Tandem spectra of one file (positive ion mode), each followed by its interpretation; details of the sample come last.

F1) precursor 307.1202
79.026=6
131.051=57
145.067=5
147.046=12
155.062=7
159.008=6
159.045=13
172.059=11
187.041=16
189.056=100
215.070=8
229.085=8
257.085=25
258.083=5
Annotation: Best ion formula, uncertain: C16H19O6+. This scan alone may not settle the call. Elutes at 125 s.
Chance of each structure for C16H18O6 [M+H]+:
  Cimifugin, COc1c2c(cc3oc(CO)cc(=O)c13)OC(C(C)(C)O)C2: 28%
  COCc1cc(=O)c2c(O)c3c(cc2o1)OC(C(C)(C)O)C3: 3%
  something else: 69%
Peak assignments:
  229.085: C14H13O3+
  215.070: C13H11O3+
  189.056: C11H9O3+
  187.041: C11H7O3+
  159.045: C10H7O2+

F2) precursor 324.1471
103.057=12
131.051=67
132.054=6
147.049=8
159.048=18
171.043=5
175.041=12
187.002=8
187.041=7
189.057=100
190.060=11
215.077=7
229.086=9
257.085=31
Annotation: Best ion formula, uncertain: C16H22NO6+. Elutes at 130 s.
Chance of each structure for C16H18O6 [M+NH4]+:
  COc1ccc2ccc(=O)oc2c1CC(OC=O)C(C)(C)O: 14%
  something else: 86%
Peak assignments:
  229.086: C14H13O3+
  175.041: C10H7O3+
  171.043: C11H7O2+
  131.051: C9H7O+

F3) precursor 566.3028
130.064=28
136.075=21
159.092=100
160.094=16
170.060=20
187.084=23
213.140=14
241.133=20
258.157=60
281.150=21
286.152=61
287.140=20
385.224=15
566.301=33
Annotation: Tentatively Psegynamide C, CC(C)C(NC(=O)C(N)Cc1c[nH]c2ccccc12)C(=O)NC(C(=O)NC(Cc1ccc(O)cc1)C(=O)O)C(C)C or a related isomer (C30H39N5O6, [M+H]+). Elutes at 153 s.
Chance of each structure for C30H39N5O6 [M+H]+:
  Psegynamide C, CC(C)C(NC(=O)C(N)Cc1c[nH]c2ccccc12)C(=O)NC(C(=O)NC(Cc1ccc(O)cc1)C(=O)O)C(C)C: 62%
  something else: 38%
Peak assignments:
  566.301: C30H40N5O6+ precursor
  281.150: C14H21N2O4+
  241.133: C15H17N2O+
  213.140: C14H17N2+
  170.060: C11H8NO+
  159.092: C10H11N2+
  136.075: C8H10NO+
  130.064: C9H8N+

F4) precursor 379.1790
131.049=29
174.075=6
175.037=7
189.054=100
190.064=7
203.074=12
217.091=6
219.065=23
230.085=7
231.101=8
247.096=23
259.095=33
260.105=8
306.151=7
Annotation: Tentatively COc1cc2oc(=O)ccc2cc1C(O)C(OC(=O)CC(C)C)C(C)(C)O or a related isomer (C20H26O7, [M+H]+). This scan alone may not settle the call. Elutes at 182 s.
Chance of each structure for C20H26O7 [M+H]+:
  COc1cc2oc(=O)ccc2cc1C(O)C(OC(=O)CC(C)C)C(C)(C)O: 8%
  CCC(C)C(=O)OC(C(O)c1cc2ccc(=O)oc2cc1OC)C(C)(C)O: 4%
  something else: 88%
Peak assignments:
  259.095: C15H15O4+
  247.096: C14H15O4+
  231.101: C14H15O3+
  219.065: C12H11O4+
  189.054: C11H9O3+
  131.049: C9H7O+

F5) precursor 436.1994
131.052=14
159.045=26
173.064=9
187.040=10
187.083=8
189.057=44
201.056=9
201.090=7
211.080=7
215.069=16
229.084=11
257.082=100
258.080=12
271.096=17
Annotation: Best ion formula, uncertain: C22H30NO8+. Elutes at 204 s.
Peak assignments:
  271.096: C16H15O4+
  257.082: C15H13O4+
  229.084: C14H13O3+
  215.069: C13H11O3+
  211.080: C7H15O7+
  201.090: C13H13O2+
  201.056: C12H9O3+
  187.040: C11H7O3+
  159.045: C10H7O2+

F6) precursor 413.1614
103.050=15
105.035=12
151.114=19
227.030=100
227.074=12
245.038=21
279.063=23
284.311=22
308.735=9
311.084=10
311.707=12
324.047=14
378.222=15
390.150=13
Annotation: Best ion formula, uncertain: C23H25O7+. This scan alone may not settle the call. Elutes at 232 s.

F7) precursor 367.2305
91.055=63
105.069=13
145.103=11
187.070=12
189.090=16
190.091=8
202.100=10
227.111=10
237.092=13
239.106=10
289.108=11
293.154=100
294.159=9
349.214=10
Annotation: Best ion formula, uncertain: C24H31O3+. Elutes at 238 s.
Peak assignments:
  349.214: C24H29O2+
  293.154: C20H21O2+
  239.106: C16H15O2+
  237.092: C16H13O2+
  189.090: C12H13O2+
  105.069: C8H9+
  91.055: C7H7+

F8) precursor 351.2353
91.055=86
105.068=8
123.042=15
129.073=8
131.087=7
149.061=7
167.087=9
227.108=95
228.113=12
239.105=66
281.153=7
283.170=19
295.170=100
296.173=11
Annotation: [M+H]+ of C24H30O2; probably CC(C)=CCc1c(O)cc(CCc2ccccc2)c(CC=C(C)C)c1O or a near isomer. Elutes at 254 s.
Peak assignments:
  295.170: C20H23O2+
  283.170: C19H23O2+
  281.153: C19H21O2+
  239.105: C16H15O2+
  227.108: C15H15O2+
  167.087: C13H11+
  149.061: C9H9O2+
  131.087: C10H11+
  123.042: C7H7O2+
  105.068: C8H9+
  91.055: C7H7+

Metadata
MS platform: Maxis II HD Bruker q-TOF
Material: 2,3-dihydroxybenzoic acid
Run type: standard
Data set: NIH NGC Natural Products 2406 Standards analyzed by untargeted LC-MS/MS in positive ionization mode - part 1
Keywords: Natural Products, NIH, Standards, Spectral libraries, Pure compounds
Repository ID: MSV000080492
